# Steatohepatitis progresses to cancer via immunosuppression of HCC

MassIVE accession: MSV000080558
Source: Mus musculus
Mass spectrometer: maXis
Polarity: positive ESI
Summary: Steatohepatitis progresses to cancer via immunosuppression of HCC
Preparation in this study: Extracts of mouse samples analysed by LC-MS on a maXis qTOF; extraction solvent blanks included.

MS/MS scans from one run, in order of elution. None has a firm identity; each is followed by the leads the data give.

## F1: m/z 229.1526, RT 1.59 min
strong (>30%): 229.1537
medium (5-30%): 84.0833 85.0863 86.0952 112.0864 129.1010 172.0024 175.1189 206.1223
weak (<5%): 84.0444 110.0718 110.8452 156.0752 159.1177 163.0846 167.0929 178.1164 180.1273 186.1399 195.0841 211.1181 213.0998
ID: Best ion formula, uncertain: C11H21N2O3+. A better scan would help confirm this.

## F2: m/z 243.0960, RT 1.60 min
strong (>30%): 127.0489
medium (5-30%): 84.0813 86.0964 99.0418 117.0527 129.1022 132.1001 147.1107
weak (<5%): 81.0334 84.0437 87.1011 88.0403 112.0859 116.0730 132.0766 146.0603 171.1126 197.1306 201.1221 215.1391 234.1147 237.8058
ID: [M+H]+ of C10H14N2O5, probably Thymidine, Cc1cn(C2CC(O)C(CO)O2)c(=O)[nH]c1=O. Likely class: Pyrimidine nucleosides.
Annotated peaks: m/z 129.1022 C6H13N2O+; m/z 127.0489 C5H7N2O2+ (*n1cc(C)c(=O)[nH]c1=O); m/z 117.0527 C5H9O3+ (*C1CC(O)C(CO)O1); m/z 86.0964 C5H12N+; m/z 84.0813 C5H10N+; m/z 84.0437 C4H6NO+; m/z 81.0334 C5H5O+
Ranked candidates for C10H14N2O5 [M+H]+: Thymidine, Cc1cn(C2CC(O)C(CO)O2)c(=O)[nH]c1=O 71%; other 29%

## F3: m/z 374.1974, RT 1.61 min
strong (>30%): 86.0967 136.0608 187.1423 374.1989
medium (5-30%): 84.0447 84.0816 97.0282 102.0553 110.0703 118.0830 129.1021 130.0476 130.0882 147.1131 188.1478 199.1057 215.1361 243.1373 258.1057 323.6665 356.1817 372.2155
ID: Fragments with one fitting formula: 102.0553 C4H8NO2+, 86.0967 C5H12N+, 84.0816 C5H10N+, 84.0447 C4H6NO+. No formula scored well. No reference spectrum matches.

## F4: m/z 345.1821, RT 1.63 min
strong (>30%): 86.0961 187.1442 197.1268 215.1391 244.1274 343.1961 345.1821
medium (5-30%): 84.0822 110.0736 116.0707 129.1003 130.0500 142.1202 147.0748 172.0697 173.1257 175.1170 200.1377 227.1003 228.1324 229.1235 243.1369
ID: Fragments with one fitting formula: 147.0748 C5H11N2O3+, 116.0707 C5H10NO2+, 86.0961 C5H12N+. No formula scored well. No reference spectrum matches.

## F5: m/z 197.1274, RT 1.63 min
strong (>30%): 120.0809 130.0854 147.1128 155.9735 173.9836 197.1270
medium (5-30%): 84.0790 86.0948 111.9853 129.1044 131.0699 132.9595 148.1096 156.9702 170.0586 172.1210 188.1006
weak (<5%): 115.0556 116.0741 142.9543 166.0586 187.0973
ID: Composition C10H17N2O2+; not identified further. A better scan would help confirm this.
Annotated peaks: m/z 197.1270 precursor; m/z 147.1128 C6H15N2O2+; m/z 130.0854 C6H12NO2+; m/z 120.0809 C8H10N+; m/z 86.0948 C5H12N+; m/z 84.0790 C5H10N+

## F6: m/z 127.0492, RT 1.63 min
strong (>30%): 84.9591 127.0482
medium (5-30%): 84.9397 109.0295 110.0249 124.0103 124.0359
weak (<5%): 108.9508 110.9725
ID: Composition C5H7N2O2+; not identified further. A better scan would help confirm this.

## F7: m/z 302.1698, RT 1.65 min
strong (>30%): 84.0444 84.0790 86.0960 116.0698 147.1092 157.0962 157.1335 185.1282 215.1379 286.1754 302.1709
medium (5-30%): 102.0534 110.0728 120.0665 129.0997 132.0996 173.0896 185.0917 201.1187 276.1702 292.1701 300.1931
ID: Ion C13H24N3O5+, likely [M+H]+ of C13H23N3O5; structure open.
Annotated peaks: m/z 302.1709 precursor; m/z 215.1379 C10H19N2O3+; m/z 185.1282 C9H17N2O2+; m/z 185.0917 C8H13N2O3+; m/z 173.0896 C7H13N2O3+; m/z 157.1335 C8H17N2O+; m/z 157.0962 C7H13N2O2+; m/z 120.0665 C4H10NO3+; m/z 116.0698 C5H10NO2+; m/z 102.0534 C4H8NO2+; m/z 86.0960 C5H12N+; m/z 84.0790 C5H10N+; m/z 84.0444 C4H6NO+

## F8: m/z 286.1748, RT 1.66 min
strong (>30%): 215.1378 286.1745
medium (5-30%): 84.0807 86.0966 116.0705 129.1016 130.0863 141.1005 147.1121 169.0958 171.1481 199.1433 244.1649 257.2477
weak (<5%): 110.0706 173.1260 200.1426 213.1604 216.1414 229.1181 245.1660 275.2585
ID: Ion C13H24N3O4+, likely [M+H]+ of C13H23N3O4; structure open.
Annotated peaks: m/z 286.1745 precursor; m/z 244.1649 C11H22N3O3+; m/z 229.1181 C10H17N2O4+; m/z 215.1378 C10H19N2O3+; m/z 213.1604 C11H21N2O2+; m/z 199.1433 C10H19N2O2+; m/z 173.1260 C8H17N2O2+; m/z 171.1481 C9H19N2O+; m/z 169.0958 C8H13N2O2+; m/z 147.1121 C6H15N2O2+; m/z 141.1005 C7H13N2O+; m/z 130.0863 C6H12NO2+; m/z 129.1016 C6H13N2O+; m/z 116.0705 C5H10NO2+; m/z 110.0706 C5H8N3+; m/z 86.0966 C5H12N+; m/z 84.0807 C5H10N+
Ranked candidates for C13H23N3O4 [M+H]+: Ala-Pro-Val, CC(N)C(=O)N1CCCC1C(=O)NC(C(=O)O)C(C)C 24%; other 76%

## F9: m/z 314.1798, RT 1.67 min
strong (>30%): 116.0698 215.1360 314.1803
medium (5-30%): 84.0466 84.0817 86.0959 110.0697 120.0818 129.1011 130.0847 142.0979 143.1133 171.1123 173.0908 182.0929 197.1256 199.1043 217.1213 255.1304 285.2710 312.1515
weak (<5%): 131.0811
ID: Fragments with one fitting formula: 116.0698 C5H10NO2+, 86.0959 C5H12N+, 84.0817 C5H10N+. No formula scored well. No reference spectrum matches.

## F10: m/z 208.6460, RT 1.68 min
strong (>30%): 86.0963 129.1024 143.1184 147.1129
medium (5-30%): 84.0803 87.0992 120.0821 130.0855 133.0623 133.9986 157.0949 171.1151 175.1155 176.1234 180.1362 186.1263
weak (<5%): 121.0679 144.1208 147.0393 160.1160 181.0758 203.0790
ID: No formula scored well. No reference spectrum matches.

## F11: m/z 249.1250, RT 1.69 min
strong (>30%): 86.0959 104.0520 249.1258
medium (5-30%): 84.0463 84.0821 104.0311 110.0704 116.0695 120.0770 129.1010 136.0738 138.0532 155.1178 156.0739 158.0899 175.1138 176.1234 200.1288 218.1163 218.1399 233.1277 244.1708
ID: [M+H]+ of C10H20N2O3S; a weak lead is met-val, CSCCC(N)C(=O)NC(C(=O)O)C(C)C or something close to it. A better scan would help confirm this.
Annotated peaks: m/z 249.1258 precursor; m/z 200.1288 C10H18NO3+; m/z 175.1138 C9H19OS+; m/z 155.1178 C8H15N2O+; m/z 138.0532 C7H8NO2+; m/z 136.0738 C8H10NO+; m/z 129.1010 C6H13N2O+; m/z 116.0695 C5H10NO2+; m/z 104.0520 C4H10NS+; m/z 86.0959 C5H12N+
Ranked candidates for C10H20N2O3S [M+H]+: met-val, CSCCC(N)C(=O)NC(C(=O)O)C(C)C 32%; other 68%

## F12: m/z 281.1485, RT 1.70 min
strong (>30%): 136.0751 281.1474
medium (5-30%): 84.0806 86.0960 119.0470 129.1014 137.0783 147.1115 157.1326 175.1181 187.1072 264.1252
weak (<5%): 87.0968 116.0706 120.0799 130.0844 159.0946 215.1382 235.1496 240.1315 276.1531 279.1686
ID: [M+H]+ of C14H20N2O4; probably Tyrosyl-Valine, CC(C)C(NC(=O)C(N)Cc1ccc(O)cc1)C(=O)O or a near isomer. Likely class: Carboxylic acids and derivatives.
Annotated peaks: m/z 281.1474 precursor; m/z 215.1382 C10H19N2O3+; m/z 187.1072 C8H15N2O3+; m/z 157.1326 C8H17N2O+; m/z 147.1115 C6H15N2O2+; m/z 136.0751 C8H10NO+; m/z 130.0844 C6H12NO2+; m/z 129.1014 C6H13N2O+; m/z 120.0799 C8H10N+; m/z 86.0960 C5H12N+; m/z 84.0806 C5H10N+
Ranked candidates for C14H20N2O4 [M+H]+: Tyrosyl-Valine, CC(C)C(NC(=O)C(N)Cc1ccc(O)cc1)C(=O)O 80%; other 20%

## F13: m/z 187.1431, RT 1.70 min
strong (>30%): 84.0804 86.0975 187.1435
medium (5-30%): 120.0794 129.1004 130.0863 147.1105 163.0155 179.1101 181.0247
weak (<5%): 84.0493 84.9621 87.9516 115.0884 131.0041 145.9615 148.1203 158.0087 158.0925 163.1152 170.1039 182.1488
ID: Ion C9H19N2O2+, likely [M+H]+ of C9H18N2O2; structure open. A better scan would help confirm this.
Annotated peaks: m/z 187.1435 precursor; m/z 130.0863 C6H12NO2+; m/z 129.1004 C6H13N2O+; m/z 120.0794 C8H10N+; m/z 86.0975 C5H12N+; m/z 84.0804 C5H10N+

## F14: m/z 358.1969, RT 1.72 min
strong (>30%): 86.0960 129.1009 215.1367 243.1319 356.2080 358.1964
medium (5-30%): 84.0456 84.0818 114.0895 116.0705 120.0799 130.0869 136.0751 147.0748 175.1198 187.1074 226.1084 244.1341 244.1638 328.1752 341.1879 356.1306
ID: Ion C16H28N3O6+, likely [M+H]+ of C16H27N3O6; structure open. A better scan would help confirm this.
Annotated peaks: m/z 358.1964 precursor; m/z 244.1638 C11H22N3O3+; m/z 243.1319 C11H19N2O4+; m/z 215.1367 C10H19N2O3+; m/z 187.1074 C8H15N2O3+; m/z 147.0748 C5H11N2O3+; m/z 136.0751 C8H10NO+; m/z 130.0869 C6H12NO2+; m/z 129.1009 C6H13N2O+; m/z 120.0799 C8H10N+; m/z 116.0705 C5H10NO2+; m/z 114.0895 C6H12NO+; m/z 86.0960 C5H12N+; m/z 84.0818 C5H10N+
Ranked candidates for C16H27N3O6 [M+H]+: NCCCCCC(=O)NC(CCC(=O)O)C(=O)N1CCCC1C(=O)O (in silico) 15%; other 85%

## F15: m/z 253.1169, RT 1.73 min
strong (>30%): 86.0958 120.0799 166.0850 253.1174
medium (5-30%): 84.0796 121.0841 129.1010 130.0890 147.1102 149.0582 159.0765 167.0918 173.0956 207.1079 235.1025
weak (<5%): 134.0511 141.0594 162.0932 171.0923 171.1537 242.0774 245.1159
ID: [M+H]+ of C12H16N2O4; probably Ser-phe, NC(CO)C(=O)NC(Cc1ccccc1)C(=O)O or a near isomer. Likely class: Carboxylic acids and derivatives.
Annotated peaks: m/z 253.1174 precursor; m/z 171.0923 C11H11N2+; m/z 166.0850 C9H12NO2+; m/z 159.0765 C6H11N2O3+; m/z 149.0582 C9H9O2+; m/z 129.1010 C6H13N2O+; m/z 120.0799 C8H10N+; m/z 86.0958 C5H12N+; m/z 84.0796 C5H10N+
Ranked candidates for C12H16N2O4 [M+H]+: Ser-phe, NC(CO)C(=O)NC(Cc1ccccc1)C(=O)O 72%; other 28%

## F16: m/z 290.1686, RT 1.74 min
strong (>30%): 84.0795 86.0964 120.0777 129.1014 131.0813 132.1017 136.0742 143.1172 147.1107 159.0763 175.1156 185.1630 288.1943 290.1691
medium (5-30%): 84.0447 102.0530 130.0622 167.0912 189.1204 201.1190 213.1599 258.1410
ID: Ion C12H24N3O5+, likely [M+H]+ of C12H23N3O5; structure open.
Annotated peaks: m/z 290.1691 precursor; m/z 213.1599 C11H21N2O2+; m/z 185.1630 C10H21N2O+; m/z 167.0912 C6H15O5+; m/z 159.0763 C6H11N2O3+; m/z 147.1107 C6H15N2O2+; m/z 143.1172 C7H15N2O+; m/z 136.0742 C8H10NO+; m/z 132.1017 C6H14NO2+; m/z 131.0813 C5H11N2O2+; m/z 129.1014 C6H13N2O+; m/z 102.0530 C4H8NO2+; m/z 86.0964 C5H12N+; m/z 84.0795 C5H10N+; m/z 84.0447 C4H6NO+

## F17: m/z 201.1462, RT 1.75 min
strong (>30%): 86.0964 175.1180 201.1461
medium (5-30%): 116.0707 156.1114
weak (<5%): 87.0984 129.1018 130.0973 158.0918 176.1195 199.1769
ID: No formula scored well. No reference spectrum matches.

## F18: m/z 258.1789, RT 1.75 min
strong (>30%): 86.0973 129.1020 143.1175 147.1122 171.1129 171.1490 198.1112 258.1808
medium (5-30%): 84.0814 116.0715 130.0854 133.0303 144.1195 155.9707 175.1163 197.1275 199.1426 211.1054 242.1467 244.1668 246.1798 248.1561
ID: Ion C12H24N3O3+, likely [M+H]+ of C12H23N3O3; structure open.
Annotated peaks: m/z 258.1808 precursor; m/z 244.1668 C11H22N3O3+; m/z 242.1467 C11H20N3O3+; m/z 199.1426 C10H19N2O2+; m/z 198.1112 C10H16NO3+; m/z 197.1275 C10H17N2O2+; m/z 171.1490 C9H19N2O+; m/z 171.1129 C8H15N2O2+; m/z 147.1122 C6H15N2O2+; m/z 143.1175 C7H15N2O+; m/z 130.0854 C6H12NO2+; m/z 129.1020 C6H13N2O+; m/z 116.0715 C5H10NO2+; m/z 86.0973 C5H12N+; m/z 84.0814 C5H10N+

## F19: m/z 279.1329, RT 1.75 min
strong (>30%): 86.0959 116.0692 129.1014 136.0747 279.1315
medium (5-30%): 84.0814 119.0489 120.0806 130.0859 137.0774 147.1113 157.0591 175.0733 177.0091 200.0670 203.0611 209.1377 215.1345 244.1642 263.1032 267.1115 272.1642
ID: [M+H]+ of C14H18N2O4; a weak lead is tyrosyl-proline, NC(Cc1ccc(O)cc1)C(=O)N1CCCC1C(=O)O or something close to it. Likely class: Carboxylic acids and derivatives.
Annotated peaks: m/z 279.1315 precursor; m/z 263.1032 C13H15N2O4+; m/z 175.0733 C11H11O2+; m/z 157.0591 C6H9N2O3+; m/z 147.1113 C6H15N2O2+; m/z 136.0747 C8H10NO+; m/z 130.0859 C6H12NO2+; m/z 129.1014 C6H13N2O+; m/z 120.0806 C8H10N+; m/z 119.0489 C8H7O+; m/z 116.0692 C5H10NO2+; m/z 86.0959 C5H12N+; m/z 84.0814 C5H10N+
Ranked candidates for C14H18N2O4 [M+H]+: tyrosyl-proline, NC(Cc1ccc(O)cc1)C(=O)N1CCCC1C(=O)O 64%; other 36%

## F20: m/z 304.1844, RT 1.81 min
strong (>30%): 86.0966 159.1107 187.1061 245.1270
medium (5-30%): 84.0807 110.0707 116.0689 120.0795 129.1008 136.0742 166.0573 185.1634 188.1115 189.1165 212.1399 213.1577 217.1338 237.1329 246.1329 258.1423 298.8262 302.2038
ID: Mass differences fit C2H6O to 258.1423. Fragments with one fitting formula: 116.0689 C5H10NO2+, 86.0966 C5H12N+, 84.0807 C5H10N+. No formula scored well. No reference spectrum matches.

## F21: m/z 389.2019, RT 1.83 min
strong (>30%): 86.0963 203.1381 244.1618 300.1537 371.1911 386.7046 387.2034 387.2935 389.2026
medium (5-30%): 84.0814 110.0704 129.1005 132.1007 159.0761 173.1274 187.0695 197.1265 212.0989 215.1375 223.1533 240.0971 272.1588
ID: Ion C16H29N4O7+, likely [M+H]+ of C16H28N4O7; structure open.
Annotated peaks: m/z 389.2026 precursor; m/z 371.1911 C16H27N4O6+; m/z 300.1537 C13H22N3O5+; m/z 272.1588 C12H22N3O4+; m/z 240.0971 C10H14N3O4+; m/z 215.1375 C10H19N2O3+; m/z 203.1381 C9H19N2O3+; m/z 197.1265 C10H17N2O2+; m/z 187.0695 C7H11N2O4+; m/z 173.1274 C8H17N2O2+; m/z 159.0761 C6H11N2O3+; m/z 132.1007 C6H14NO2+; m/z 129.1005 C6H13N2O+; m/z 110.0704 C5H8N3+; m/z 86.0963 C5H12N+; m/z 84.0814 C5H10N+

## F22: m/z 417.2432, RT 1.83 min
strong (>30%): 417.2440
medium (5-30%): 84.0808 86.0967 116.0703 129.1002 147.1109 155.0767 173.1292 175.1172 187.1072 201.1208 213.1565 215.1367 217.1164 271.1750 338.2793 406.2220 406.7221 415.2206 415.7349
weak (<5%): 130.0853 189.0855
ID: Ion C17H33N6O6+, likely [M+H]+ of C17H32N6O6; structure open. Likely class: Polypeptides. A better scan would help confirm this.
Annotated peaks: m/z 417.2440 precursor; m/z 271.1750 C12H23N4O3+; m/z 189.0855 C7H13N2O4+; m/z 187.1072 C8H15N2O3+; m/z 175.1172 C6H15N4O2+; m/z 173.1292 C8H17N2O2+; m/z 130.0853 C6H12NO2+; m/z 116.0703 C5H10NO2+; m/z 86.0967 C5H12N+; m/z 84.0808 C5H10N+
